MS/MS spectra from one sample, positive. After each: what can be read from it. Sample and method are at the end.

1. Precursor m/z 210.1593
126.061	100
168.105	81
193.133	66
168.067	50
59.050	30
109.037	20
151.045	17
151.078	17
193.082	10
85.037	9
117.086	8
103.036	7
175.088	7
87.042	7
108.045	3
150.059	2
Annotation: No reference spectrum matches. Formula: undetermined. Neutral losses: NH3 to 193.133. By mass alone: 59.050 C3H7O+. Retention time: 0.3 min.

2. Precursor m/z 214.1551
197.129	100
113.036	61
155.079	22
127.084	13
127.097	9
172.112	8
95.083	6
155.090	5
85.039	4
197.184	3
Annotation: Best ion formula, uncertain: C10H20N3O2+. Another ion of the same compound would help confirm this. Retention time: 0.2 min.
Peak formulas, by exact mass: 113.036 = C4H5N2O2+ (C6H15N lost) | 197.129 = C10H17N2O2+ (NH3 lost)

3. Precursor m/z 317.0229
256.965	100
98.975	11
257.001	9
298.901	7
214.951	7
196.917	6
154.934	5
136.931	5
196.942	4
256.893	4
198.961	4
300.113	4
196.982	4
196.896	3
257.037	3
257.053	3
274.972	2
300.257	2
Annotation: Likely inorganic or metal-containing ion. Retention time: 0.2 min.

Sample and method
Organism: Homo sapiens
Material: plasma
Dataset: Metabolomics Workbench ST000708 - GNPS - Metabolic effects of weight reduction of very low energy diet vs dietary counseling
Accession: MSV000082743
